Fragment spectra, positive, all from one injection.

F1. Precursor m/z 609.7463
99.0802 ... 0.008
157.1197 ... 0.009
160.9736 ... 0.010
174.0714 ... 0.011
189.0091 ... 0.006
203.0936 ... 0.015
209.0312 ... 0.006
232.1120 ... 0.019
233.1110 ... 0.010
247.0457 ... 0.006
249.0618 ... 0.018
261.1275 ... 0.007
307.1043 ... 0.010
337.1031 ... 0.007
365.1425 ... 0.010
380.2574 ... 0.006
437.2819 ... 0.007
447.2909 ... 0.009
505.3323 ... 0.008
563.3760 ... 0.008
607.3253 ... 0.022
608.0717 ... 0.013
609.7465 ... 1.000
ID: Likely siloxane background ion. This scan alone may not settle the call. Retention 611 s.

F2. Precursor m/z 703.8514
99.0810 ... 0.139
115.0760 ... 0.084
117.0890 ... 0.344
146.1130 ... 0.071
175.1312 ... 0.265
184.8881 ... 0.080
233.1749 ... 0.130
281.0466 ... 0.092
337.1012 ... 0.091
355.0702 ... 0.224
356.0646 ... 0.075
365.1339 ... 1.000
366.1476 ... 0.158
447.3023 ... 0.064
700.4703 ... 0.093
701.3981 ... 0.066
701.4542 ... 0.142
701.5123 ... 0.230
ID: Likely siloxane background ion. This scan alone may not settle the call. Retention 557 s.

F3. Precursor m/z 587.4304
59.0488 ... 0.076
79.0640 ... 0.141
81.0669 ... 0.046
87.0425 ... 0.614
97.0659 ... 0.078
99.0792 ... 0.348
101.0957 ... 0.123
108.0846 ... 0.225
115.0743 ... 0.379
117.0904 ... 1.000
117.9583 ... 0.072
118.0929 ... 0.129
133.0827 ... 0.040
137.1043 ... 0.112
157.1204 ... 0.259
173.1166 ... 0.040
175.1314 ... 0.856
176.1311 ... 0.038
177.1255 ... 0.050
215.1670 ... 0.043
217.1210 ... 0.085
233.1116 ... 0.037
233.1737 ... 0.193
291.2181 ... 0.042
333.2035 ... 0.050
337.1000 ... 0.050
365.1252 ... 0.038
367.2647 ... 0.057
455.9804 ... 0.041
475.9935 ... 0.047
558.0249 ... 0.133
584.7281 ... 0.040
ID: Candidate ion formulas, none certain: C36H59O6+ 0.51. Assuming C36H59O6+: main product ions: 367.2647 C25H35O2+, 333.2035 C20H29O4+, 291.2181 C15H31O5+, 233.1737 C12H25O4+, 217.1210 C14H17O2+, 215.1670 C12H23O3+, 175.1314 C9H19O3+, 173.1166 C9H17O3+, 117.0904 C6H13O2+, 115.0743 C6H11O2+, 101.0957 C6H13O+, 99.0792 C6H11O+, 97.0659 C6H9O+, 87.0425 C4H7O2+, 59.0488 C3H7O+. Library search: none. Retention 615 s.

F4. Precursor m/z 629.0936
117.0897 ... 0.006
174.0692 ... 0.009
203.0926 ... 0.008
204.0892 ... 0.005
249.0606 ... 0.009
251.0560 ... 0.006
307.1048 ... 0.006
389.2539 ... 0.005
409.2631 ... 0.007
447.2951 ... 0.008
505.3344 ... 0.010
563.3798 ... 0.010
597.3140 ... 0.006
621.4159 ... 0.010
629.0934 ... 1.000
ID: Likely siloxane background ion. This scan alone may not settle the call. Retention 634 s.

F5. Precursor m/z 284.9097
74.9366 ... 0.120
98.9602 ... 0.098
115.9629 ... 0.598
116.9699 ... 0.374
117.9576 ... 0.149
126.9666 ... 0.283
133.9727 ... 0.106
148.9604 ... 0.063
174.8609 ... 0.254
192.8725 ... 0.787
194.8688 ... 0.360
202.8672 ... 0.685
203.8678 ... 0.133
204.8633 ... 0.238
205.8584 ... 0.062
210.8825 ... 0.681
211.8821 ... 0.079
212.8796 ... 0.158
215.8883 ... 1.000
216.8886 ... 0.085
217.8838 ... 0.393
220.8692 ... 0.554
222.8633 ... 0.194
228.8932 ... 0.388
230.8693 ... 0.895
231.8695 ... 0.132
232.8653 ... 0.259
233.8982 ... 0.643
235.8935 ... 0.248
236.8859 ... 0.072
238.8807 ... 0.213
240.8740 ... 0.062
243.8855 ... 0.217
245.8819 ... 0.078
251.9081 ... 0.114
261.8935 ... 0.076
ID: Likely inorganic or metal-containing ion. Retention 628 s.

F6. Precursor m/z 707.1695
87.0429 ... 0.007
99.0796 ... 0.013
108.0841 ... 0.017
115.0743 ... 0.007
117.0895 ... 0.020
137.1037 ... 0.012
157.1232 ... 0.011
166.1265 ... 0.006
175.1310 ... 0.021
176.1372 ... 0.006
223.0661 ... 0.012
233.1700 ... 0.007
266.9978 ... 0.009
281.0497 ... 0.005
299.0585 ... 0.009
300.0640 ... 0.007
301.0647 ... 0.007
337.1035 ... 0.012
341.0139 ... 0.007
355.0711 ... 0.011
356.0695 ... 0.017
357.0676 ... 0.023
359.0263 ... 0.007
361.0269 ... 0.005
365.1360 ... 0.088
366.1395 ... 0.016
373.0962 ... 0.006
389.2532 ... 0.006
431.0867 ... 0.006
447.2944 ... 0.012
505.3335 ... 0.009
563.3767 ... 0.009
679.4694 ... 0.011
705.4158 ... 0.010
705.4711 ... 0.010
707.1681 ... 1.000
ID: Likely siloxane background ion. This scan alone may not settle the call. Retention 554 s.

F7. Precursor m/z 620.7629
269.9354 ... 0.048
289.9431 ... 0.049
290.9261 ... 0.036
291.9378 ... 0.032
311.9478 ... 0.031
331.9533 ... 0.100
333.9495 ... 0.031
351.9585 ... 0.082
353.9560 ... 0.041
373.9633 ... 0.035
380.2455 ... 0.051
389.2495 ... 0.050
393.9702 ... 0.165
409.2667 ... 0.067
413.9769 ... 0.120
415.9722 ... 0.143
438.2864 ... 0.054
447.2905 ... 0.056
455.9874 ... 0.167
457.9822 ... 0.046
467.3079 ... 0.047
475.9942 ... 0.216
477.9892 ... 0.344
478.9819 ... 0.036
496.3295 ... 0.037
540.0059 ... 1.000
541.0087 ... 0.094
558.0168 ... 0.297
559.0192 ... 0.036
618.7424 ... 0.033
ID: Likely inorganic or metal-containing ion. This scan alone may not settle the call. Retention 630 s.

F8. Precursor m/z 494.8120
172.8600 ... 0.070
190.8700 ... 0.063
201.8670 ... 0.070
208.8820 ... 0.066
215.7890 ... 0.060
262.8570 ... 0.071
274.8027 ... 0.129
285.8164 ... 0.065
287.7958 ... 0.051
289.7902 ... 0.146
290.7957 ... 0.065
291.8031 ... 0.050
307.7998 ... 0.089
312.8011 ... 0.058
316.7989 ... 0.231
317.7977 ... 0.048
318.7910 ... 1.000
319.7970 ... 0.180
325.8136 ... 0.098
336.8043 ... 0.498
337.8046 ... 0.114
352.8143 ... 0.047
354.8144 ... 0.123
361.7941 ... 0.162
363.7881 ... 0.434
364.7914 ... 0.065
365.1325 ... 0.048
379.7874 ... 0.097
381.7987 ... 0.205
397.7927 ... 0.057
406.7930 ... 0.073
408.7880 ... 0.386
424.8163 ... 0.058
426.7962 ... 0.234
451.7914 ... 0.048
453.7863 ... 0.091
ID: Likely inorganic or metal-containing ion. Retention 604 s.

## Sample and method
Organism or sample type: Homo sapiens
Instrument: maXis
Clinical group: pregnant
Method: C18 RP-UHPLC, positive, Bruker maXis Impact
Treatment: after probiotic supplement
Material: rectal swab
Data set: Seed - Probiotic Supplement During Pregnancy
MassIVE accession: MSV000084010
